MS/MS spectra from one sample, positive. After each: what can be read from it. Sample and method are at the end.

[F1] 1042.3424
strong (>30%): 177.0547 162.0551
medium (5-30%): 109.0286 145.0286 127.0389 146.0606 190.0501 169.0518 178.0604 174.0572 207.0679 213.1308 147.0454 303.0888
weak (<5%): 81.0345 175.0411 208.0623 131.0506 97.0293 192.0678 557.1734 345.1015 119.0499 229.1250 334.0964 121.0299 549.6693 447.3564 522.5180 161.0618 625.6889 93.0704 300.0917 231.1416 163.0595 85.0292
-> Tentative composition C46H60NO26+. It comes off at 3.6 min.
Peak formulas, by exact mass: 190.0501: C10H8NO3+; 177.0547: C10H9O3+; 169.0518: C11H7NO+•; 162.0551: C9H8NO2+; 145.0286: C9H5O2+; 127.0389: C6H7O3+; 109.0286: C6H5O2+

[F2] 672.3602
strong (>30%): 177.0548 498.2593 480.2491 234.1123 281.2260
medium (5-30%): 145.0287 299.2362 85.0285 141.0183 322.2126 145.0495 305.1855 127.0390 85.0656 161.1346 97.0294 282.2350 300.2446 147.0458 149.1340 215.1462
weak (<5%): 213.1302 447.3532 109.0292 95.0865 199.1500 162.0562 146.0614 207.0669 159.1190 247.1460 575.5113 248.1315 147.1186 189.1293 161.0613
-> Tentative composition C33H54NO13+. A better scan would help confirm this. It comes off at 3.6 min.
Peak formulas, by exact mass: 322.2126: C19H30O4+•; 299.2362: C21H31O+; 281.2260: C21H29+; 234.1123: C13H16NO3+; 177.0548: C10H9O3+; 145.0495: C6H9O4+; 145.0287: C9H5O2+; 141.0183: C6H5O4+; 127.0390: C6H7O3+; 97.0294: C5H5O2+; 85.0656: C5H9O+; 85.0285: C4H5O2+

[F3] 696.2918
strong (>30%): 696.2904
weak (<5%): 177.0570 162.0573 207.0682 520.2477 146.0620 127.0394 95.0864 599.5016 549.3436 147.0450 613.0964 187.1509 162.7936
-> [M+Na]+ of C37H43N3O9; best candidate, uncertain: N(1),N(5),N(10)-triferuloyl spermidine, COc1cc(C=CC(=O)NCCCCN(CCCNC(=O)C=Cc2ccc(O)c(OC)c2)C(=O)C=Cc2ccc(O)c(OC)c2)ccc1O. A better scan would help confirm this. It comes off at 3.6 min.
Peak formulas, by exact mass: 696.2904: precursor; 207.0682: C14H9NO+•; 177.0570: C13H7N+•; 147.0450: C9H7O2+; 127.0394: C6H7O3+; 95.0864: C7H11+
Candidates for C37H43N3O9 [M+Na]+, with the chance of each: 0.50 N(1),N(5),N(10)-triferuloyl spermidine, COc1cc(C=CC(=O)NCCCCN(CCCNC(=O)C=Cc2ccc(O)c(OC)c2)C(=O)C=Cc2ccc(O)c(OC)c2)ccc1O; 0.50 not listed

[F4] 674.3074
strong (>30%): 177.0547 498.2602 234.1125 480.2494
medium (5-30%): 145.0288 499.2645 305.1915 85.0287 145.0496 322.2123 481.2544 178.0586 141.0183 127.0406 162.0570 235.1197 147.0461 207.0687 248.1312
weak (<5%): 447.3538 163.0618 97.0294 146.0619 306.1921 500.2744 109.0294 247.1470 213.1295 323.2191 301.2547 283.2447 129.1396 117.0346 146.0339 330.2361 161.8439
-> [M+H]+ of C37H43N3O9; best candidate, uncertain: N(1),N(5),N(10)-triferuloyl spermidine, COc1cc(C=CC(=O)NCCCCN(CCCNC(=O)C=Cc2ccc(O)c(OC)c2)C(=O)C=Cc2ccc(O)c(OC)c2)ccc1O. Likely class: Cinnamic acids and derivatives. It comes off at 3.6 min.
Peak formulas, by exact mass: 498.2602: C27H36N3O6+ (loss of C10H8O3); 480.2494: C27H34N3O5+ (loss of C10H10O4); 322.2123: C17H28N3O3+; 305.1915: C22H25O+; 234.1125: C13H16NO3+; 177.0547: C10H9O3+; 145.0496: C6H9O4+; 145.0288: C9H5O2+; 141.0183: C6H5O4+; 85.0287: C4H5O2+
Candidates for C37H43N3O9 [M+H]+, with the chance of each: 0.52 N(1),N(5),N(10)-triferuloyl spermidine, COc1cc(C=CC(=O)NCCCCN(CCCNC(=O)C=Cc2ccc(O)c(OC)c2)C(=O)C=Cc2ccc(O)c(OC)c2)ccc1O; 0.04 COc1cc(C=CC(=O)C(CCCNCCCN)N(C(=O)C=Cc2ccc(O)c(OC)c2)C(=O)C=Cc2ccc(O)c(OC)c2)ccc1O; 0.44 not listed

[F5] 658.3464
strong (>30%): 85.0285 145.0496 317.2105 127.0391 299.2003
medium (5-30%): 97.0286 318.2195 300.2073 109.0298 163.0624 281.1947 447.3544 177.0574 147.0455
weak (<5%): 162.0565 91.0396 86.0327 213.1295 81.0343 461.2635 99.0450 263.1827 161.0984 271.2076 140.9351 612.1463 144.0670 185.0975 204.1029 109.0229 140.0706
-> Ion C32H52NO13+, likely [M+NH4]+ of C32H48O13; structure open. It comes off at 3.6 min.
Peak formulas, by exact mass: 318.2195: C20H30O3+•; 317.2105: C20H29O3+; 300.2073: C20H28O2+•; 299.2003: C20H27O2+; 281.1947: C13H29O6+; 145.0496: C6H9O4+; 127.0391: C6H7O3+; 97.0286: C5H5O2+; 91.0396: C3H7O3+; 85.0285: C4H5O2+

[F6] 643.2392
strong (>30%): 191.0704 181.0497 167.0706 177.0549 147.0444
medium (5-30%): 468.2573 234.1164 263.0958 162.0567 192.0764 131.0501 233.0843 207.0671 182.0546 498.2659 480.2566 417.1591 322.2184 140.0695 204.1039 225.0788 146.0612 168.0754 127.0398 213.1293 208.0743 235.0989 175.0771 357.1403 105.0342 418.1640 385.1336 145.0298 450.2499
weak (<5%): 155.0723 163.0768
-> Ion C33H39O13+, likely [M+H]+ of C33H38O13; structure open. It comes off at 3.6 min.
Peak formulas, by exact mass: 417.1591: C15H29O13+; 385.1336: C14H25O12+; 357.1403: C13H25O11+; 191.0704: C11H11O3+; 181.0497: C9H9O4+; 177.0549: C10H9O3+; 167.0706: C9H11O3+; 147.0444: C9H7O2+; 131.0501: C9H7O+; 127.0398: C6H7O3+; 105.0342: C7H5O+

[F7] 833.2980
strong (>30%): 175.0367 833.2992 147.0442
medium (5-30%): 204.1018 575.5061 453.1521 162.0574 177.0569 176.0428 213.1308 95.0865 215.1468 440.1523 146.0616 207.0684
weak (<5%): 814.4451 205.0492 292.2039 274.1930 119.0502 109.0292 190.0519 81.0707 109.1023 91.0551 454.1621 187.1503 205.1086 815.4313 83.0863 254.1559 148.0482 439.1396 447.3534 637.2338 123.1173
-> Ion C42H50NaO16+, likely [M+Na]+ of C42H50O16; structure open. A better scan would help confirm this. It comes off at 3.6 min.
Peak formulas, by exact mass: 833.2992: precursor; 205.0492: C11H9O4+; 175.0367: C8H8NaO3+; 147.0442: C9H7O2+; 95.0865: C7H11+
Candidates for C42H50O16 [M+Na]+, with the chance of each: 0.16 COc1cc(C(O)C(CO)Oc2c(OC)cc(C3OCC4C(c5cc(OC)c(OC(CO)C(O)c6ccc(O)c(OC)c6)c(OC)c5)OCC34)cc2OC)ccc1O; 0.04 COc1cc(C(O)C(CO)Oc2ccc(C(O)C(CO)Oc3c(OC)cc(C4OCC5C(c6cc(OC)c(O)c(OC)c6)OCC45)cc3OC)cc2OC)ccc1O; 0.03 COc1cc(C(O)C(CO)Oc2c(OC)cc(C(O)C(CO)Oc3c(OC)cc(C4Oc5c(OC)cc(C=CCO)cc5C4CO)cc3OC)cc2OC)ccc1O; 0.03 COc1cc(C(O)C(CO)Oc2c(OC)cc(C3OCC4C(c5cc(OC)c(OC(CO)C(O)c6cccc(O)c6OC)c(OC)c5)OCC34)cc2OC)ccc1O; 0.74 not listed

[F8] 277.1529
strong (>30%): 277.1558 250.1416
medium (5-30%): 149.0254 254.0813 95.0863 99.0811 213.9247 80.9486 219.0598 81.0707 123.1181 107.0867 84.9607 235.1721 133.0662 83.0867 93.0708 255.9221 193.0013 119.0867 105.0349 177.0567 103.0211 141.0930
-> Precursor loses HCN to 250.1416. Fragments with one fitting formula: 99.0811 C6H11O+, 95.0863 C7H11+, 93.0708 C7H9+, 81.0707 C6H9+. It comes off at 3.6 min.

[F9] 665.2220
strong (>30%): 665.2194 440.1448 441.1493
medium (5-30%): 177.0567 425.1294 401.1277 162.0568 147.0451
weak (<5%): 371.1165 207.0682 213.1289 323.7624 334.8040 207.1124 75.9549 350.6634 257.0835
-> Ion C33H38NaO13+, likely [M+Na]+ of C33H38O13; structure open. Likely class: Furanoid lignans. A better scan would help confirm this. It comes off at 3.6 min.
Peak formulas, by exact mass: 665.2194: precursor; 147.0451: C9H7O2+
Candidates for C33H38O13 [M+Na]+, with the chance of each: 0.20 HDPP-syringaresinol, COc1cc(C(=O)C(CO)Oc2c(OC)cc(C3OCC4C(c5cc(OC)c(O)c(OC)c5)OCC34)cc2OC)cc(OC)c1O (in silico); 0.80 not listed

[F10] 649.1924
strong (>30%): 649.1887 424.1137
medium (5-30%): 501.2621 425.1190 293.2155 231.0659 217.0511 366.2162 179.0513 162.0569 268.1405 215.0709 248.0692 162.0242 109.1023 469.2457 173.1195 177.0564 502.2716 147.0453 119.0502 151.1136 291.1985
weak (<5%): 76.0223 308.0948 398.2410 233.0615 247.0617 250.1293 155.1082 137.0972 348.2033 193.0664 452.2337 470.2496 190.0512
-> Ion C32H34NaO13+, likely [M+Na]+ of C32H34O13; structure open. It comes off at 3.7 min.

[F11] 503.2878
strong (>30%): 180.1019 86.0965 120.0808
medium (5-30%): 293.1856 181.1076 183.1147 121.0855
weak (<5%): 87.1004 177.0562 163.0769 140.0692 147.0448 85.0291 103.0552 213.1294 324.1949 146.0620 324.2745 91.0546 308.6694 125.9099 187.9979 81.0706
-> Tentative composition C26H39N4O6+. This spectrum alone may not be enough to confirm it. It comes off at 3.7 min.
Peak formulas, by exact mass: 293.1856: C16H25N2O3+; 180.1019: C10H14NO2+; 120.0808: C8H10N+; 86.0965: C5H12N+

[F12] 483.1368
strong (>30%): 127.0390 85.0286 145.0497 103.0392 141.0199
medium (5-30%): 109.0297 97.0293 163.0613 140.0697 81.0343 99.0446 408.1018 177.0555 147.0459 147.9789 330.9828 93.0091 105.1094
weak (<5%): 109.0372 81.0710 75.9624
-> Tentative composition C18H27O15+. It comes off at 3.7 min.
Peak formulas, by exact mass: 177.0555: C10H9O3+; 145.0497: C6H9O4+; 127.0390: C6H7O3+; 103.0392: C4H7O3+; 99.0446: C5H7O2+; 97.0293: C5H5O2+; 85.0286: C4H5O2+; 81.0343: C5H5O+

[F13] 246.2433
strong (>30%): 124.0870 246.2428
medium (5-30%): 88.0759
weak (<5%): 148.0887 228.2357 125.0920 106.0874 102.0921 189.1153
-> Composition C14H32NO2+; not identified further. It comes off at 3.7 min.

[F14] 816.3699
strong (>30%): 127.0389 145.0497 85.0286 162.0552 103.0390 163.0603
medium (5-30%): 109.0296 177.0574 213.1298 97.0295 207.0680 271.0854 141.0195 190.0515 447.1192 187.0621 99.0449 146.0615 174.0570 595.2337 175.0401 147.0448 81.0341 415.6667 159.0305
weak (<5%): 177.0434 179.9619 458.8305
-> Fragments with one fitting formula: 103.0390 C4H7O3+, 99.0449 C5H7O2+, 97.0295 C5H5O2+, 85.0286 C4H5O2+, 81.0341 C5H5O+. It comes off at 3.7 min.

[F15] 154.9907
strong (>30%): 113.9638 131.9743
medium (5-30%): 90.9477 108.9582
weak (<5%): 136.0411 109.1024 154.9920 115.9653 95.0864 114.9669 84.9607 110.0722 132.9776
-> Reads as inorganic or metal-containing ion. It comes off at 3.7 min.

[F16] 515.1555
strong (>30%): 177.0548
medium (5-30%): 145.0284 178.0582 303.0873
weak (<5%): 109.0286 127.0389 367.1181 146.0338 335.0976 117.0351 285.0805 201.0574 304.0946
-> Ion C26H27O11+, likely [M+H]+ of C26H26O11; structure open. Likely class: Cinnamic acids and derivatives. It comes off at 3.7 min.
Peak formulas, by exact mass: 303.0873: C16H15O6+; 177.0548: C10H9O3+; 145.0284: C9H5O2+
Candidates for C26H28O12 [M+H-H2O]+, with the chance of each: 0.09 COc1cc(C=CC(=O)OC2C(O)C(O)C(O)C(OC(=O)C=Cc3ccc(O)c(OC)c3)C2O)ccc1O; 0.06 COc1cc(C=CC(=O)OC2C(O)C(O)C(OC(=O)C=Cc3ccc(O)c(OC)c3)C(O)C2O)ccc1O; 0.85 not listed

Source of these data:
Organism: Zea mays
Acquired on: Q-Exactive
Preparation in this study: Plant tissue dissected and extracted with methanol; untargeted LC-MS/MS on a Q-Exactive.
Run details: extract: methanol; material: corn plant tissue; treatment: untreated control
Data set: Corn-Bacillus Interaction V
Repository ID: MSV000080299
